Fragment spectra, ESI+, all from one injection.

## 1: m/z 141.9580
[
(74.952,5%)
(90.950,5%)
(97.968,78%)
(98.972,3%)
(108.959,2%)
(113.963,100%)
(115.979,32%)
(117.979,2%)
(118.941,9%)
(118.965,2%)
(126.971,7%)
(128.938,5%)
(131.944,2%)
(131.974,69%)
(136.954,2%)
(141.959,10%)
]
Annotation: Likely inorganic or metal-containing ion. Retention time: 11.2 min.

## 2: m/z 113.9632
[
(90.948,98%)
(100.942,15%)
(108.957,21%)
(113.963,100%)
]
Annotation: Likely inorganic or metal-containing ion. Retention time: 11.1 min.

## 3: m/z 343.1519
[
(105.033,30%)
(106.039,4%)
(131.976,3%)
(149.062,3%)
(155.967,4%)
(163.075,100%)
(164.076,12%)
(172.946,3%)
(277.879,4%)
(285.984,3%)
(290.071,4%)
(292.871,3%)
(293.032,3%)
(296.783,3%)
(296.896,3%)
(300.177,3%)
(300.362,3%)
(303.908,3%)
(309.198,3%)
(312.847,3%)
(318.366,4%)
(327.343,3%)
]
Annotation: [M+H]+ of C20H22O5; a weak lead is Di(propylene glycol) dibenzoate, CC(COCC(C)OC(=O)c1ccccc1)OC(=O)c1ccccc1 or something close to it. This scan alone may not settle the call. Retention time: 11.4 min.
Candidates for C20H22O5 [M+H]+, with the chance of each: 0.46 Di(propylene glycol) dibenzoate, CC(COCC(C)OC(=O)c1ccccc1)OC(=O)c1ccccc1; 0.06 2-(2-benzoyloxypropoxy)propyl benzoate, CC(COC(=O)c1ccccc1)OCC(C)OC(=O)c1ccccc1; 0.05 3-(3-benzoyloxypropoxy)propyl benzoate, O=C(OCCCOCCCOC(=O)c1ccccc1)c1ccccc1; 0.43 other
Peak assignments: 163.075 = C10H11O2+; 105.033 = C7H5O+

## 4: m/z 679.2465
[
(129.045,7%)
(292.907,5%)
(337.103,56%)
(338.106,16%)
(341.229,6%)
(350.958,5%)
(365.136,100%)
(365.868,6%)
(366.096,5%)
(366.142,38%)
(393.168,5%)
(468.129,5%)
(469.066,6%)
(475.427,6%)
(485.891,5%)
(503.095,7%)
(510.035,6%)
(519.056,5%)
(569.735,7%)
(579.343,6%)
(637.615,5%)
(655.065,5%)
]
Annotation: Ion formula probably C35H35N8O5S+. This scan alone may not settle the call. Retention time: 12.8 min.
Candidates for C35H34N8O5S [M+H]+, with the chance of each: 0.13 [C-]#[N+]C(=Cc1cc2c(s1)-c1ccc(N(C)CCOC(=O)NCc3ccc(COc4nc(N)nc5nc[nH]c45)cc3)cc1C2(C)C)C(=O)OC; 0.05 COC(=O)C(C#N)=Cc1cc2c(s1)-c1ccc(N(C)CCOC(=O)NCc3ccc(COc4nc(N)nc5nc[nH]c45)cc3)cc1C2(C)C; 0.82 other
Peak assignments: 129.045 = C8H5N2+

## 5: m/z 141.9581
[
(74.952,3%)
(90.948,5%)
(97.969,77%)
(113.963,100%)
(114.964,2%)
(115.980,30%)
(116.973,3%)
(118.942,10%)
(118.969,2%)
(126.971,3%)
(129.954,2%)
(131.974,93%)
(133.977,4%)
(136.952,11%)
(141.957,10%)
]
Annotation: Likely inorganic or metal-containing ion. Retention time: 11.1 min.

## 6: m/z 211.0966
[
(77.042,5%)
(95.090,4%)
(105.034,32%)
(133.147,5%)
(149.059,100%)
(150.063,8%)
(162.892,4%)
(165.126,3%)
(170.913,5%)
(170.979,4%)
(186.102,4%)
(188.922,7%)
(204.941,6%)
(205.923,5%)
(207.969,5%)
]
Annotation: Likely 2-(2-Hydroxyethoxy)ethyl benzoate, O=C(OCCOCCO)c1ccccc1 (C11H14O4, [M+H]+). This scan alone may not settle the call. Retention time: 11.6 min.
Candidates for C11H14O4 [M+H]+, with the chance of each: 0.73 2-(2-Hydroxyethoxy)ethyl benzoate, O=C(OCCOCCO)c1ccccc1; 0.27 other
Peak assignments: 149.059 = C9H9O2+ (C2H6O2 lost); 105.034 = C7H5O+ benzoyl

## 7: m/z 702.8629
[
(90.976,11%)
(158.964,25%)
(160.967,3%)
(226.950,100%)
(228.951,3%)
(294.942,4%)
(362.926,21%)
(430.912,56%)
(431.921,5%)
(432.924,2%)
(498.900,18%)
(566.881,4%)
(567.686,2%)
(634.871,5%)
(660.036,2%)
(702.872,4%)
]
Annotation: Probably not a sample metabolite as such: salt cluster ion, C10H6O16F6Na9+. Retention time: 11.1 min.

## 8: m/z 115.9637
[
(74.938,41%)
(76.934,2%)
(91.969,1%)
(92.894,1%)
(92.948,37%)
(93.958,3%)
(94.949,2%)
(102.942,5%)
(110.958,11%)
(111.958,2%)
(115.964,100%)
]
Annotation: Likely inorganic or metal-containing ion. Retention time: 11.1 min.

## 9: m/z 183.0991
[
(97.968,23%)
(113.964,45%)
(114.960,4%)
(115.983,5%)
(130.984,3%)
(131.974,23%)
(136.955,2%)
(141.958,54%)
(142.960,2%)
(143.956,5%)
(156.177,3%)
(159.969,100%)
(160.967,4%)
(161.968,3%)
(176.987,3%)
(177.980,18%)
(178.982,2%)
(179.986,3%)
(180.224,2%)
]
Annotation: Likely inorganic or metal-containing ion. Retention time: 11.5 min.

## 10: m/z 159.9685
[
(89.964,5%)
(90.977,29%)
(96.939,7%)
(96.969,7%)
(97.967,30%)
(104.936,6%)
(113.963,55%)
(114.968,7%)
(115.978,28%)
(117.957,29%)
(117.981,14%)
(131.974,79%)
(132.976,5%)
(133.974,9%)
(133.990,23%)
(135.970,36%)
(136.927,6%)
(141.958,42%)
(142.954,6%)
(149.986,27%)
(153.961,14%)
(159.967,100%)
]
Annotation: Likely inorganic or metal-containing ion. Retention time: 11.1 min.

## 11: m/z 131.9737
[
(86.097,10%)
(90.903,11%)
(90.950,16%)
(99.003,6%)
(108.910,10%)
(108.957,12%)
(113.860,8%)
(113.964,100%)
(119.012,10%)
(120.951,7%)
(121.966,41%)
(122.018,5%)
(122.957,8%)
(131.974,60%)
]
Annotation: Likely inorganic or metal-containing ion. Retention time: 11.1 min.

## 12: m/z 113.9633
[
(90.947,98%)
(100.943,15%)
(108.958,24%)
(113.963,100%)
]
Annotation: Probably not a sample metabolite as such: iron adduct ion, FeC2H4NO+. This scan alone may not settle the call. Retention time: 11.1 min.

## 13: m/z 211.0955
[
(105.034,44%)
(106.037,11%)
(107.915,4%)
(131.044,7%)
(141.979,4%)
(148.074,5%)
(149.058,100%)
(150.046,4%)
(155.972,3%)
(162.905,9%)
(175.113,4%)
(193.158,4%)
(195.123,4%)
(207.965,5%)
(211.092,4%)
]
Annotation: Composition C11H15O4+; not identified further. This scan alone may not settle the call. Retention time: 12.0 min.

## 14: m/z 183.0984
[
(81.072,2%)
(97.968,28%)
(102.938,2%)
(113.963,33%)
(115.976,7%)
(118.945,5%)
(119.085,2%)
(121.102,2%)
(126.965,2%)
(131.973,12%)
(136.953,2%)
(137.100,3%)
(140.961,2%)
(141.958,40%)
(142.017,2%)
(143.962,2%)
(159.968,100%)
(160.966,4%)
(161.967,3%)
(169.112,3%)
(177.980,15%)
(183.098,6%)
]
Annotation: Likely inorganic or metal-containing ion. Retention time: 11.6 min.

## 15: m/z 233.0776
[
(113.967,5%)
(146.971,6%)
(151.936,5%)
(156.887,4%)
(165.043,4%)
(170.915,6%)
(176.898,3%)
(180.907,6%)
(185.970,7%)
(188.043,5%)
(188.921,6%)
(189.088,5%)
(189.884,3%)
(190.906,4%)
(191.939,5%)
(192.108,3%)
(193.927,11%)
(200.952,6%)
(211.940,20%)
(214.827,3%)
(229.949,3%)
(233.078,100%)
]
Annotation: Ion formula probably C11H14NaO4+. This ion alone may not settle the call. Retention time: 11.2 min.

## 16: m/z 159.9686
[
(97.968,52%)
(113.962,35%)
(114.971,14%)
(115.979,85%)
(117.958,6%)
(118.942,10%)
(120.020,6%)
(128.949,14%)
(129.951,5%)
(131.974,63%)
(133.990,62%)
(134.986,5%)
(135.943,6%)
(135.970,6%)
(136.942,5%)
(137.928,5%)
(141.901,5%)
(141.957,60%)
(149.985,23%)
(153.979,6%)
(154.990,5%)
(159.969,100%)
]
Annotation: Likely inorganic or metal-containing ion. Retention time: 11.1 min.

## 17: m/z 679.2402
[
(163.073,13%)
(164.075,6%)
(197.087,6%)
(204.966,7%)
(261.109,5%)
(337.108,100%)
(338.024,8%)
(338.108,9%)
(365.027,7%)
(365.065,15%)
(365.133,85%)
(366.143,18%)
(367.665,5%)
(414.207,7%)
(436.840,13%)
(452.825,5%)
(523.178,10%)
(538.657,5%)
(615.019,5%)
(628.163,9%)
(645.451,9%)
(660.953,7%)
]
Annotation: Ion formula probably C35H35N8O5S+. This scan alone may not settle the call. Retention time: 11.9 min.
Candidates for C35H34N8O5S [M+H]+, with the chance of each: 0.19 [C-]#[N+]C(=Cc1cc2c(s1)-c1ccc(N(C)CCOC(=O)NCc3ccc(COc4nc(N)nc5nc[nH]c45)cc3)cc1C2(C)C)C(=O)OC; 0.10 COC(=O)C(C#N)=Cc1cc2c(s1)-c1ccc(N(C)CCOC(=O)NCc3ccc(COc4nc(N)nc5nc[nH]c45)cc3)cc1C2(C)C; 0.71 other
Peak assignments: 197.087 = C4H13N4O5+; 163.073 = C6H7N6+

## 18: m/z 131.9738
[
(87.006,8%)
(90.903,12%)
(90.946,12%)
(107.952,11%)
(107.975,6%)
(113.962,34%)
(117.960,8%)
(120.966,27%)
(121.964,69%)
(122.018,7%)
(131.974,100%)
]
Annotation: Likely inorganic or metal-containing ion. Retention time: 11.1 min.

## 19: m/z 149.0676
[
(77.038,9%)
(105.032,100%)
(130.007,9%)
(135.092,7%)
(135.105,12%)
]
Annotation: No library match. No confident formula. Retention time: 12.4 min.

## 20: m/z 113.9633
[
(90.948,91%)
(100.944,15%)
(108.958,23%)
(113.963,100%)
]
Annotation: Likely inorganic or metal-containing ion. Retention time: 11.1 min.

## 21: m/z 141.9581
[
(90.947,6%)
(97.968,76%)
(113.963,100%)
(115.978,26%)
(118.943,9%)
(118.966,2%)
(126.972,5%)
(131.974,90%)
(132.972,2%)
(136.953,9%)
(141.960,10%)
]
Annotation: Likely inorganic or metal-containing ion. Retention time: 11.1 min.

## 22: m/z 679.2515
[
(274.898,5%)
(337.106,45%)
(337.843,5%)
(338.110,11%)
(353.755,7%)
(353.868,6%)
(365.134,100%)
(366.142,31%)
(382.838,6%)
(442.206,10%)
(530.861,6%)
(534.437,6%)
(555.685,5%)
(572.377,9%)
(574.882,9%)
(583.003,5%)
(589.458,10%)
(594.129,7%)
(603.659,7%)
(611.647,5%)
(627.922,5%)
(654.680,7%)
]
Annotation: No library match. Tentative formulas, best first: C40H39O10+, score 0.10. Retention time: 11.6 min.

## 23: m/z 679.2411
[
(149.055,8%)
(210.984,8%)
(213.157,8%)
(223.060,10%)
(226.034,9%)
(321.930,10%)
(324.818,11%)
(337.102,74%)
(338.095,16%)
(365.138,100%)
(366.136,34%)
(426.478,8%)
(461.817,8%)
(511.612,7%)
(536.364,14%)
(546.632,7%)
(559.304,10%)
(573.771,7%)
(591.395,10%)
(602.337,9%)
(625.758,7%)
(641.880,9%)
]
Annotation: Ion formula probably C35H35N8O5S+. This scan alone may not settle the call. Retention time: 11.7 min.
Candidates for C35H34N8O5S [M+H]+, with the chance of each: 0.15 [C-]#[N+]C(=Cc1cc2c(s1)-c1ccc(N(C)CCOC(=O)NCc3ccc(COc4nc(N)nc5nc[nH]c45)cc3)cc1C2(C)C)C(=O)OC; 0.08 COC(=O)C(C#N)=Cc1cc2c(s1)-c1ccc(N(C)CCOC(=O)NCc3ccc(COc4nc(N)nc5nc[nH]c45)cc3)cc1C2(C)C; 0.77 other
Peak assignments: 149.055 = C4H9N2O4+

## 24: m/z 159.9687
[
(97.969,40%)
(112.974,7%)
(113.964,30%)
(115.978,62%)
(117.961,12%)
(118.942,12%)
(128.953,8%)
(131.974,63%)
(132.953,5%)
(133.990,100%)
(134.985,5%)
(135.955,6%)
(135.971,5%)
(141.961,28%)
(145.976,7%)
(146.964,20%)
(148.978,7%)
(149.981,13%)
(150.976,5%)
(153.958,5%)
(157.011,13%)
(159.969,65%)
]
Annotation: Likely inorganic or metal-containing ion. Retention time: 11.2 min.

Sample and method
Sample origin: Homo sapiens
Instrument: maXis
Material: feces
Title: Danone fermentation study
Keywords: fecal, fermentation, fermented foods
Accession: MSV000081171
